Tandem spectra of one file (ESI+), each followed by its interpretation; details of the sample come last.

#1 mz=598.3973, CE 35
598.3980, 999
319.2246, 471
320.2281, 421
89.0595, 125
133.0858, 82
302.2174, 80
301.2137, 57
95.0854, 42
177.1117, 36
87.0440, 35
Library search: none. No formula scored well. By mass alone: 95.0854 C7H11+, 89.0595 C4H9O2+, 87.0440 C4H7O2+. Often a marker: 89.0595 (polyethylene glycol unit); isomers are possible. The spectrum may be mixed. Retention 233 s.

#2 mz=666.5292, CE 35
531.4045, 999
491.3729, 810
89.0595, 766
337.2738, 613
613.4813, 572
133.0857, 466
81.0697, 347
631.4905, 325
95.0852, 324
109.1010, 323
Ion formula probably C39H72NO7+. This scan alone may not settle the call. Estimated probability 0.69. Retention 231 s.
Fragment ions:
81.0697 C6H9+
95.0852 C7H11+
109.1010 C8H13+
337.2738 C21H37O3+
491.3729 C30H51O5+
613.4813 C39H65O5+ loss of 2 H2O + NH3
631.4905 C39H67O6+ loss of H2O + NH3
Chance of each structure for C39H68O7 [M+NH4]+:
Uvaricin, CCCCCCCCCCC(OC(C)=O)C1CCC(C2CCC(C(O)CCCCCCCCCCCCC3=CC(C)OC3=O)O2)O1, p=0.20
something else, p=0.80

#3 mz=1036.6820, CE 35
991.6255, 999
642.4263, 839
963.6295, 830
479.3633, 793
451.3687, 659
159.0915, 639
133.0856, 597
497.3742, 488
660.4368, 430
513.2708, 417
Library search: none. No formula scored well. Losses from the precursor: C2H7N to 991.6255. By mass alone: 159.0915 C10H11N2+. Often a marker: 159.0915 (tryptophan immonium); isomers are possible. The spectrum may be mixed. Retention 238 s.

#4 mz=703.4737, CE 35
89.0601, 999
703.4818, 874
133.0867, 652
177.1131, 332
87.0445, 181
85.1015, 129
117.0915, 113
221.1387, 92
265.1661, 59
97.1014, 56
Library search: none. No formula scored well. By mass alone: 97.1014 C7H13+, 89.0601 C4H9O2+, 87.0445 C4H7O2+, 85.1015 C6H13+. Often a marker: 89.0601 (polyethylene glycol unit); isomers are possible. The spectrum may be mixed. Retention 231 s.

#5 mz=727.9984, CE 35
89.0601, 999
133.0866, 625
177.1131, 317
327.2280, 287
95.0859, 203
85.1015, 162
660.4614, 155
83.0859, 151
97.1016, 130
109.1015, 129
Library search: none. No formula scored well. By mass alone: 109.1015 C8H13+, 97.1016 C7H13+, 95.0859 C7H11+, 89.0601 C4H9O2+, 85.1015 C6H13+, 83.0859 C6H11+. Often a marker: 89.0601 (polyethylene glycol unit); isomers are possible. The spectrum may be mixed. Retention 237 s.

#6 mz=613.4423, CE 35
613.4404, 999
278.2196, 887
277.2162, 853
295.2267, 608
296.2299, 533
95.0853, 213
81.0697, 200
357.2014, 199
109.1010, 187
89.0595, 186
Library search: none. No formula scored well. By mass alone: 109.1010 C8H13+, 95.0853 C7H11+, 89.0595 C4H9O2+, 81.0697 C6H9+. Often a marker: 89.0595 (polyethylene glycol unit); isomers are possible. The spectrum may be mixed. Retention 238 s.

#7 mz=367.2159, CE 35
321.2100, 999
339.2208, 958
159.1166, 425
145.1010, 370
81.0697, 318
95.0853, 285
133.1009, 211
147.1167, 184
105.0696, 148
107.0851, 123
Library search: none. Candidate ion formulas, none certain: C18H31N4O2S+ 0.70. Top candidate: [M+H]+ of C18H30N4O2S. Under C18H31N4O2S+: fragment formulas: 339.2208 C17H31N4OS+, 321.2100 C17H29N4S+, 159.1166 C12H15+, 147.1167 C11H15+, 145.1010 C11H13+, 107.0851 C8H11+, 105.0696 C8H9+, 95.0853 C7H11+, 81.0697 C6H9+. Losses from the precursor: CO to 339.2208, CH2O2 to 321.2100. The spectrum may be mixed. Retention 233 s.

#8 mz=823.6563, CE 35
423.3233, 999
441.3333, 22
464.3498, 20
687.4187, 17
Ion formula probably C54H88NaO4+. Estimated probability 0.81. Retention 236 s.

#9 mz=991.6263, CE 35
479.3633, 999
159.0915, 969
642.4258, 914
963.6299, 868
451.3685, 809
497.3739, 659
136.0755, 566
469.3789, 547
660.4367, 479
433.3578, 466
Ion formula probably C58H83N6O8+. Estimated probability 0.50. Retention 239 s.
Fragment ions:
136.0755 C8H10NO+
159.0915 C10H11N2+
433.3578 C30H45N2+
451.3685 C30H47N2O+
469.3789 C30H49N2O2+
479.3633 C31H47N2O2+
497.3739 C31H49N2O3+
642.4258 C40H56N3O4+
660.4367 C40H58N3O5+
963.6299 C57H83N6O7+ loss of CO

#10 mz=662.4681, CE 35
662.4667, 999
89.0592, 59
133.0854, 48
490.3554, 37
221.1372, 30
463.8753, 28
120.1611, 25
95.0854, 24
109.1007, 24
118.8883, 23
Ion formula probably C31H68NO13+. This scan alone may not settle the call. Retention 242 s.

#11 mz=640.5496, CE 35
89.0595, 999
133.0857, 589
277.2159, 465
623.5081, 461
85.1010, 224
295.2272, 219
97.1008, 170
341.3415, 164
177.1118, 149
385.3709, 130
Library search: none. No formula scored well. By mass alone: 97.1008 C7H13+, 89.0595 C4H9O2+, 85.1010 C6H13+. Often a marker: 89.0595 (polyethylene glycol unit); isomers are possible. Retention 245 s.

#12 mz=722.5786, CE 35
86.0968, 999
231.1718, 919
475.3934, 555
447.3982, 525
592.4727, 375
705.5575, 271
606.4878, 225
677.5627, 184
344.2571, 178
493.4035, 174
Likely formula C40H72N4O6 ([M+NH4]+, ion C40H76N5O6+). Estimated probability 0.73. Retention 249 s.
Fragment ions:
86.0968 C5H12N+
231.1718 C14H21N3+•
344.2571 C22H34NO2+
606.4878 C38H62N4O2+•

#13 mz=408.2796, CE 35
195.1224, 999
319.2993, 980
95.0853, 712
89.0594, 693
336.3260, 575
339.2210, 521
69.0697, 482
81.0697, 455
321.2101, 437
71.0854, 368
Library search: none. No formula scored well. By mass alone: 95.0853 C7H11+, 89.0594 C4H9O2+, 81.0697 C6H9+, 71.0854 C5H11+, 69.0697 C5H9+. Often a marker: 89.0594 (polyethylene glycol unit); isomers are possible. Retention 236 s.

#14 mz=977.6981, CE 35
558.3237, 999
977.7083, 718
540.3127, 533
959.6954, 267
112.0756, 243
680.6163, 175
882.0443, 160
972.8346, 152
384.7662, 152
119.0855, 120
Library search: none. No formula scored well. By mass alone: 119.0855 C9H11+, 112.0756 C6H10NO+. Retention 250 s.

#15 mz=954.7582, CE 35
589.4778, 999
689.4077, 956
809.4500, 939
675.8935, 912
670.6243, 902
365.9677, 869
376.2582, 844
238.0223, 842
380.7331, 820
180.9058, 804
Ion formula probably C62H100NO6+. This scan alone may not settle the call. The spectrum may be mixed. Retention 247 s.

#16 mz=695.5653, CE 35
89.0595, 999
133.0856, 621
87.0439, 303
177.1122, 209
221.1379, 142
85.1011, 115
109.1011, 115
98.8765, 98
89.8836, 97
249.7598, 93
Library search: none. Candidate ion formulas, none certain: C38H79O10+ 0.42. By mass alone: 109.1011 C8H13+, 89.0595 C4H9O2+, 87.0439 C4H7O2+, 85.1011 C6H13+. Often a marker: 89.0595 (polyethylene glycol unit); isomers are possible. Retention 249 s.

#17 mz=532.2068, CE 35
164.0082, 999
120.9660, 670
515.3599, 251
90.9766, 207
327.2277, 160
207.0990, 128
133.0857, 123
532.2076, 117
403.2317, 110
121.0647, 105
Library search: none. No formula scored well. By mass alone: 121.0647 C8H9O+. Retention 232 s.

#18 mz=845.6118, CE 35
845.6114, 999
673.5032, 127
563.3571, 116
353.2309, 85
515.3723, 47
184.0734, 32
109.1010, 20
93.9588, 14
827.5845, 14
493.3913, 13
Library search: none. No formula scored well. By mass alone: 109.1010 C8H13+. Retention 233 s.

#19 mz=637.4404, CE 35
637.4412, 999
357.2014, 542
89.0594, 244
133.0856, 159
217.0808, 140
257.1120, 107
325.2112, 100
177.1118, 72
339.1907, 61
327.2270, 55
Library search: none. No formula scored well. By mass alone: 89.0594 C4H9O2+. Often a marker: 89.0594 (polyethylene glycol unit); isomers are possible. The spectrum may be mixed. Retention 235 s.

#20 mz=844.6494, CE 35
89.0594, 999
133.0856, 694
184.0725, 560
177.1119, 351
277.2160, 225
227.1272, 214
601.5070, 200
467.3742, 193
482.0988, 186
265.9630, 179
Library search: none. No formula scored well. By mass alone: 89.0594 C4H9O2+. Often a marker: 89.0594 (polyethylene glycol unit); isomers are possible. Retention 242 s.

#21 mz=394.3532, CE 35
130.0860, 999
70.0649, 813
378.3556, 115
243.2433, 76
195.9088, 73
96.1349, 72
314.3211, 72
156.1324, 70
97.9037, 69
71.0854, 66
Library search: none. No formula scored well. By mass alone: 130.0860 C6H12NO2+, 71.0854 C5H11+, 70.0649 C4H8N+. Often a marker: 70.0649 (proline immonium); isomers are possible. Retention 248 s.

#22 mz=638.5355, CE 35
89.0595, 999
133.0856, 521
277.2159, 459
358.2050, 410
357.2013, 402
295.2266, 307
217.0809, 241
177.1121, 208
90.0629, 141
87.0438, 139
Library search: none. No formula scored well. By mass alone: 89.0595 C4H9O2+, 87.0438 C4H7O2+. Often a marker: 89.0595 (polyethylene glycol unit); isomers are possible. The spectrum may be mixed. Retention 239 s.

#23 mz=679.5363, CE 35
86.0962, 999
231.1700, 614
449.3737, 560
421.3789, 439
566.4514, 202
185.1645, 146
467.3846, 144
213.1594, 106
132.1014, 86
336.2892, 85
Ion formula probably C38H71N4O6+. Estimated probability 0.80. Retention 244 s.
Fragment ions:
86.0962 C5H12N+
132.1014 C6H14NO2+
185.1645 C10H21N2O+
213.1594 C11H21N2O2+
231.1700 C11H23N2O3+
336.2892 C21H38NO2+
421.3789 C26H49N2O2+
449.3737 C27H49N2O3+
467.3846 C27H51N2O4+
566.4514 C32H60N3O5+

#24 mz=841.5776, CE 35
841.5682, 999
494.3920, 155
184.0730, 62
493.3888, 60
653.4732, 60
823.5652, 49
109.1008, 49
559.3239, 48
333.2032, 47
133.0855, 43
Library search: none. No formula scored well. Losses from the precursor: H2O to 823.5652. By mass alone: 109.1008 C8H13+. The spectrum may be mixed. Retention 235 s.

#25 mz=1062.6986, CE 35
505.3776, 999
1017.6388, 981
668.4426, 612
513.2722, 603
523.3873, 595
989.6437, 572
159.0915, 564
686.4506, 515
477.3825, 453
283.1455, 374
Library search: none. No formula scored well. Losses from the precursor: C2H7N to 1017.6388. By mass alone: 159.0915 C10H11N2+. Often a marker: 159.0915 (tryptophan immonium); isomers are possible. Retention 244 s.

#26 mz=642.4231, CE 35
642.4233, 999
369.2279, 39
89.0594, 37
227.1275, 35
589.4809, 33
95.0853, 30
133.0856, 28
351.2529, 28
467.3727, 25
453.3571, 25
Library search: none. No formula scored well. By mass alone: 95.0853 C7H11+, 89.0594 C4H9O2+. Often a marker: 89.0594 (polyethylene glycol unit); isomers are possible. The spectrum may be mixed. Retention 231 s.

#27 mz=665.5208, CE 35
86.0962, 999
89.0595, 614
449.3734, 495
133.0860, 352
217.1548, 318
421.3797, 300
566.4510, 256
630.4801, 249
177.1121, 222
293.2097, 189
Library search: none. No formula scored well. By mass alone: 89.0595 C4H9O2+, 86.0962 C5H12N+. Often a marker: 89.0595 (polyethylene glycol unit), 86.0962 (leucine or isoleucine immonium); isomers are possible. The spectrum may be mixed. Retention 234 s.

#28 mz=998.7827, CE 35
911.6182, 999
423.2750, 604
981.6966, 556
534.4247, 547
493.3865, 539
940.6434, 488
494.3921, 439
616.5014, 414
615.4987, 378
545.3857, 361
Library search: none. No formula scored well. Retention 232 s.

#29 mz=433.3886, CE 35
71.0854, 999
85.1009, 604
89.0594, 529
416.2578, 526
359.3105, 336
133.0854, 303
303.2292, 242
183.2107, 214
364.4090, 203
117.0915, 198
Ion formula probably C25H53O5+. This scan alone may not settle the call. Estimated probability 0.72. Retention 232 s.
Fragment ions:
71.0854 C5H11+
85.1009 C6H13+
117.0915 C6H13O2+
183.2107 C13H27+
Chance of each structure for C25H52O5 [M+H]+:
2-[2-[2-(2-heptadecoxyethoxy)ethoxy]ethoxy]ethanol, CCCCCCCCCCCCCCCCCOCCOCCOCCOCCO, p=0.11
1-[2-[2-[2-(2-pentoxyethoxy)ethoxy]ethoxy]ethoxy]dodecane, CCCCCCCCCCCCOCCOCCOCCOCCOCCCCC, p=0.04
something else, p=0.85

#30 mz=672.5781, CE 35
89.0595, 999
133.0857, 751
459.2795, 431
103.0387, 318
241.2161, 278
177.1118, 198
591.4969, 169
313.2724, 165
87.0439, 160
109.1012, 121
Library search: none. No formula scored well. By mass alone: 109.1012 C8H13+, 103.0387 C4H7O3+, 89.0595 C4H9O2+, 87.0439 C4H7O2+. Often a marker: 89.0595 (polyethylene glycol unit); isomers are possible. Retention 246 s.

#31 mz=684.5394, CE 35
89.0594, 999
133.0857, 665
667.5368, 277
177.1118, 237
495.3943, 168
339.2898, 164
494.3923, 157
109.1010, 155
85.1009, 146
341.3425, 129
Ion formula probably C39H74NO8+. This scan alone may not settle the call. Estimated probability 0.72. Retention 248 s.
Fragment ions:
85.1009 C6H13+
109.1010 C8H13+
339.2898 C21H39O3+
667.5368 C39H73NO7+•

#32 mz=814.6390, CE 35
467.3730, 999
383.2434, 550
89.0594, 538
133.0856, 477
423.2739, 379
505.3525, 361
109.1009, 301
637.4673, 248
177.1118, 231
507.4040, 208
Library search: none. No formula scored well. By mass alone: 109.1009 C8H13+, 89.0594 C4H9O2+. Often a marker: 89.0594 (polyethylene glycol unit); isomers are possible. The spectrum may be mixed. Retention 233 s.

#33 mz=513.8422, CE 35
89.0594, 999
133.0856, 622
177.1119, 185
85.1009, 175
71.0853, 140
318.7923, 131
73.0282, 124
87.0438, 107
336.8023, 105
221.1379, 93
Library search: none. No formula scored well. By mass alone: 89.0594 C4H9O2+, 87.0438 C4H7O2+, 85.1009 C6H13+, 73.0282 C3H5O2+, 71.0853 C5H11+. Often a marker: 89.0594 (polyethylene glycol unit); isomers are possible. The spectrum may be mixed. Retention 250 s.

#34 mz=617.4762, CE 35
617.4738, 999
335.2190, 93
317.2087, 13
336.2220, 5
Likely formula C36H66O6 ([M+Na]+, ion C36H66NaO6+). Estimated probability 0.79. Retention 239 s.
Fragment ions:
317.2087 C18H30NaO3+
335.2190 C18H32NaO4+
617.4738 C36H66NaO6+ precursor

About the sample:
MS platform: Obitrap ID-X Tribrid
Method: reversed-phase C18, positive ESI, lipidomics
Run type: pooled QC
Sample metadata: material: Bone
Dataset: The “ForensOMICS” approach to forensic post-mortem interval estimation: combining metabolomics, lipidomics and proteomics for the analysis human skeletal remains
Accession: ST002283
